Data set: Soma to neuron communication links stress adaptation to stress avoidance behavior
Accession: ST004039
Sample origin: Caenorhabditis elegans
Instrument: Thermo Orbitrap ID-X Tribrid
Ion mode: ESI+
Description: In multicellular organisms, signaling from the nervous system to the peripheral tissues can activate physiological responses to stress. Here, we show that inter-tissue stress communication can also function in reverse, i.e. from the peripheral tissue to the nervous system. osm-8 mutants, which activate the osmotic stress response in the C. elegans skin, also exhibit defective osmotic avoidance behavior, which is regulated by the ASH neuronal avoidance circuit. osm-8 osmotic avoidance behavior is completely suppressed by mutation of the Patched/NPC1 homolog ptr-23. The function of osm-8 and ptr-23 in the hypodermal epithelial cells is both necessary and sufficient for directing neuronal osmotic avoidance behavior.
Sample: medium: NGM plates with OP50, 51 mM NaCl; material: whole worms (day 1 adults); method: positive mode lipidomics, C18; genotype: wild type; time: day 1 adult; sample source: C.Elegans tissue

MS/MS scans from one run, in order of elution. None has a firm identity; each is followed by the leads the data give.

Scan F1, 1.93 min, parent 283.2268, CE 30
71.9255 444
104.9923 999
109.1012 605 C8H13+ (loss of C9H18O3)
123.1162 439 C9H15+ (loss of C8H16O3)
132.0912 498
135.1172 692 C10H15+ (loss of C7H16O3)
153.1280 713 C10H17O+ (loss of C7H14O2)
189.1653 505
Call: Ion formula C17H31O3+; adduct and structure open. A better scan would help confirm this. The spectrum may be mixed.

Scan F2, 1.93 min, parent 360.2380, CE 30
77.0856 379
88.1120 999 C5H14N+
123.0800 375 C8H11O+
322.0201 370
Call: Ion formula probably C18H34NO6+. A better scan would help confirm this. The spectrum may be mixed.

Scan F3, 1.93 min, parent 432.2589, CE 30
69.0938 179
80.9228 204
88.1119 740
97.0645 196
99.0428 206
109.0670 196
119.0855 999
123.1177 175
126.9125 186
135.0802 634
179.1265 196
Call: Low-mass fragments fit 135.0802 C9H11O+, 119.0855 C9H11+, 97.0645 C6H9O+, 88.1119 C5H14N+. The spectrum may be mixed.

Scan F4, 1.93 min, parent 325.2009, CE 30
121.1014 614 C9H13+
123.0800 665 C8H11O+
123.1166 422 C9H15+
127.1118 999 C8H15O+ (loss of C10H14O4)
273.0449 307
Call: Ion formula probably C18H29O5+. The spectrum may be mixed.

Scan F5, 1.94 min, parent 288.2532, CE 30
51.9159 165
67.0206 176
88.0756 678 C4H10NO+
101.0361 173
103.9776 178
106.0862 999 C4H12NO2+ (loss of C12H22O)
248.7751 179
275.7130 192
Call: [M+H]+ of C16H33NO3; a weak lead is Lauryl diethanolamide, CCCCCCCCCCCC(=O)N(CCO)CCO or something close to it. The spectrum may be mixed.
Candidates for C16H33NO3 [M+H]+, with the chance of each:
  Lauryl diethanolamide, CCCCCCCCCCCC(=O)N(CCO)CCO: 56%
  other: 44%

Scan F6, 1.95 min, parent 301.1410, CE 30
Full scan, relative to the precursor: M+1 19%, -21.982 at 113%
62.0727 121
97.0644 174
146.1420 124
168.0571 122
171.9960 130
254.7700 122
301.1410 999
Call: Ion formula probably C16H22NaO4+. A better scan would help confirm this.

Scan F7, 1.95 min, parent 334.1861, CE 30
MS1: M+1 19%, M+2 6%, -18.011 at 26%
62.9318 92
97.0646 496 C6H9O+
101.0600 213 C5H9O2+
109.0646 108 C7H9O+
111.0799 104 C7H11O+
113.0599 395 C6H9O2+
115.0749 196 C6H11O2+
120.0573 999 C8H8O+•
121.9491 95
123.1172 201 C9H15+
139.0757 98 C8H11O2+ (loss of C7H17NO5)
149.0599 112 C9H9O2+ (loss of C6H19NO5)
178.1317 89
326.2596 115
Call: Likely formula C15H24O7 ([M+NH4]+, ion C15H28NO7+). A better scan would help confirm this.

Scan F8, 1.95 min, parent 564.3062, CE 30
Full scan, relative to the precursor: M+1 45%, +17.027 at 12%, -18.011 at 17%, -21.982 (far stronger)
88.1120 160 C5H14N+
97.0649 116 C6H9O+
104.1069 629 C5H14NO+
123.0805 86 C8H11O+
146.9816 213 C2H5NaO4P+
279.3209 73
505.2313 999 C25H39NaO7P+ (loss of C3H9N)
Call: Tentatively the lipid LPC 20:5 (C28H48NO7P, [M+Na]+).
